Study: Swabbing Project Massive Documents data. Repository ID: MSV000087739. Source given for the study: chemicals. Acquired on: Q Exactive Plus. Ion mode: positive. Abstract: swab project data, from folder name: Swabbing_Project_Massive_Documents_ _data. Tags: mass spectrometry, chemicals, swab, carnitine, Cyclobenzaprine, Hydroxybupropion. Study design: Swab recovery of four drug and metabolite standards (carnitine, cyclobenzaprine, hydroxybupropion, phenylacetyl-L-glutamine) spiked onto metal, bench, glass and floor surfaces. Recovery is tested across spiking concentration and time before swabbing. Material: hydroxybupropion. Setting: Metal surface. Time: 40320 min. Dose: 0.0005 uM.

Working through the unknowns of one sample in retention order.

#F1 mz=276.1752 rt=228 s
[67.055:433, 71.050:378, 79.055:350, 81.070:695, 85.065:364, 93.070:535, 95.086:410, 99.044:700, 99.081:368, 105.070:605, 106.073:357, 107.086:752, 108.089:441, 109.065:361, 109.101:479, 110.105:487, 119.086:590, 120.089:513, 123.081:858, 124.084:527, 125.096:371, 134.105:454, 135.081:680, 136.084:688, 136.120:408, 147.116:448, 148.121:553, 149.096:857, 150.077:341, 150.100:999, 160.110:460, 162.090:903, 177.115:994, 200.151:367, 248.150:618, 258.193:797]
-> Tentative composition C20H22N+. This spectrum alone may not be enough to confirm it.

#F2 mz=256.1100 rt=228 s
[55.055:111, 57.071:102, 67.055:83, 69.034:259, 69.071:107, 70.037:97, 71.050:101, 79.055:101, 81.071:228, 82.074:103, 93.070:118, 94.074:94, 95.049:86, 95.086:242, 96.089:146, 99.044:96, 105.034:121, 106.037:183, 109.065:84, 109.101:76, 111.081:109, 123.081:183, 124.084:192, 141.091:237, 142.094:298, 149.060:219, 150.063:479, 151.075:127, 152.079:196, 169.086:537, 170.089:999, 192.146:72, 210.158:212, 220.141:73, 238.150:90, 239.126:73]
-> Fragments with one fitting formula: 109.101 C8H13+, 95.086 C7H11+, 93.070 C7H9+, 81.071 C6H9+, 79.055 C6H7+, 71.050 C4H7O+, 69.071 C5H9+, 69.034 C4H5O+, 67.055 C5H7+, 57.071 C4H9+, 55.055 C4H7+.

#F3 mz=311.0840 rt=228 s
[65.039:62 <C5H5+>, 68.050:58 <C4H6N+>, 92.050:245 <C6H6N+>, 108.045:460 <C6H6NO+>, 110.060:47 <C6H8NO+>, 127.050:39 <C5H7N2O2+>, 141.053:27, 154.061:63 <C6H8N3O2+>, 155.069:41, 156.011:358 <C6H6NO2S+>, 156.077:573 <C6H10N3O2+>, 173.058:65 <C9H7N3O+•>, 218.023:62 <C6H8N3O4S+>, 230.079:29, 245.103:99 <C12H13N4O2+>, 311.080:999 <C12H15N4O4S+ precursor>]
-> Likely Sulfadimethoxine, COc1cc(NS(=O)(=O)c2ccc(N)cc2)nc(OC)n1 or a close isomer (C12H14N4O4S, [M+H]+). Confidence 0.78.
Ranked candidates for C12H14N4O4S [M+H]+: Sulfadimethoxine, COc1cc(NS(=O)(=O)c2ccc(N)cc2)nc(OC)n1: 0.37 | Sulfadoxine, COc1ncnc(NS(=O)(=O)c2ccc(N)cc2)c1OC: 0.11 | sulphamoprine, COc1cc(OC)nc(NS(=O)(=O)c2ccc(N)cc2)n1: 0.04 | other: 0.48

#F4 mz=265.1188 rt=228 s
[67.055:400 <C5H7+>, 71.050:467 <C4H7O+>, 79.055:350 <C6H7+>, 81.070:573 <C6H9+>, 85.065:493 <C5H9O+>, 91.055:406 <C7H7+ benzyl/tropylium>, 93.070:999 <C7H9+>, 95.049:586 <C6H7O+>, 95.086:496 <C7H11+>, 99.044:917 <C5H7O2+>, 105.070:648 <C8H9+>, 107.086:478 <C8H11+>, 109.065:544 <C7H9O+>, 111.081:334 <C7H11O+>, 117.070:302 <C9H9+>, 119.086:621 <C9H11+>, 121.065:472 <C8H9O+>, 121.101:378, 123.081:410, 131.086:342 <C10H11+>, 135.080:528 <C9H11O+>, 137.096:468 <C9H13O+>, 145.065:377 <C10H9O+>, 145.101:470 <C11H13+>, 147.080:357 <C10H11O+>, 149.096:433 <C10H13O+>, 159.117:378 <C12H15+>, 161.096:511 <C11H13O+>, 165.091:428 <C10H13O2+>, 173.060:357 <C11H9O2+>, 187.112:416, 205.085:398 <C12H13O3+>, 205.122:677, 229.122:306, 247.132:822, 247.170:341]
-> Likely Phenylacetylglutamine, NC(=O)CCC(NC(=O)Cc1ccccc1)C(=O)O (C13H16N2O4, [M+H]+). Likely class: Carboxylic acids and derivatives. This scan alone may not settle the call. Confidence 0.73.
Ranked candidates for C13H16N2O4 [M+H]+: Phenylacetylglutamine, NC(=O)CCC(NC(=O)Cc1ccccc1)C(=O)O: 0.73 | other: 0.27

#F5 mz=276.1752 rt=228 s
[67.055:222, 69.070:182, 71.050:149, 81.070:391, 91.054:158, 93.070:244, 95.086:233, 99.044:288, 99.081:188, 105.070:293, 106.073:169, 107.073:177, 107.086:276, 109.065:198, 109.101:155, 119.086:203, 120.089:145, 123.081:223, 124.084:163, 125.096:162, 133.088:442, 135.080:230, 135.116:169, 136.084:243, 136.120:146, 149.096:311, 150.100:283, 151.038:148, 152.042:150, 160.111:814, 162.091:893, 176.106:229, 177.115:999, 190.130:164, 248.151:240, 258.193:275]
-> Tentative composition C20H22N+. This spectrum alone may not be enough to confirm it.

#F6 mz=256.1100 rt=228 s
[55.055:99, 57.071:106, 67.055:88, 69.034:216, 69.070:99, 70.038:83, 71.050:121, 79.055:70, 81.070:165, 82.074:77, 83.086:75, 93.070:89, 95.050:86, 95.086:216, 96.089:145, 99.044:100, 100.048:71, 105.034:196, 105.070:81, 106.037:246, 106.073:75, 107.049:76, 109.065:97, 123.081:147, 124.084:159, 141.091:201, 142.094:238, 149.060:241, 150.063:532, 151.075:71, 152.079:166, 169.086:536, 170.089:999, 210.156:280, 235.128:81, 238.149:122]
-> Fragments with one fitting formula: 105.070 C8H9+, 95.086 C7H11+, 93.070 C7H9+, 83.086 C6H11+, 81.070 C6H9+, 79.055 C6H7+, 71.050 C4H7O+, 69.070 C5H9+, 69.034 C4H5O+, 67.055 C5H7+, 57.071 C4H9+, 55.055 C4H7+.

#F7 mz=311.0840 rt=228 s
[65.039:55 <C5H5+>, 68.050:45 <C4H6N+>, 92.050:206 <C6H6N+>, 108.045:416 <C6H6NO+>, 110.060:47 <C6H8NO+>, 127.050:37 <C5H7N2O2+>, 141.053:24, 154.061:45 <C6H8N3O2+>, 155.069:34, 156.011:319 <C6H6NO2S+>, 156.077:523 <C6H10N3O2+>, 173.058:59 <C9H7N3O+•>, 218.023:55 <C6H8N3O4S+>, 230.080:24, 245.103:95 <C12H13N4O2+>, 311.080:999 <C12H15N4O4S+ precursor>]
-> Likely Sulfadimethoxine, COc1cc(NS(=O)(=O)c2ccc(N)cc2)nc(OC)n1 or a close isomer (C12H14N4O4S, [M+H]+). Confidence 0.78.
Ranked candidates for C12H14N4O4S [M+H]+: Sulfadimethoxine, COc1cc(NS(=O)(=O)c2ccc(N)cc2)nc(OC)n1: 0.37 | Sulfadoxine, COc1ncnc(NS(=O)(=O)c2ccc(N)cc2)c1OC: 0.11 | sulphamoprine, COc1cc(OC)nc(NS(=O)(=O)c2ccc(N)cc2)n1: 0.04 | other: 0.48

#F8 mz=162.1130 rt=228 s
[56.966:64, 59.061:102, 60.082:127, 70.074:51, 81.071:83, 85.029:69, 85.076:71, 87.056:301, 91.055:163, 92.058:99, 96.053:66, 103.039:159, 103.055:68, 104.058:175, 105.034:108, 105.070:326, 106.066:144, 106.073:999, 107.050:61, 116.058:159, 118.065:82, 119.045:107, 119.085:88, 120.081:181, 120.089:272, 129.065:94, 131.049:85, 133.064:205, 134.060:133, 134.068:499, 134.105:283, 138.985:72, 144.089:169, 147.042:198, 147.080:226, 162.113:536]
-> Tentative composition C7H16NO3+. This scan alone may not settle the call. Much of the strong signal is not assigned to this ion.
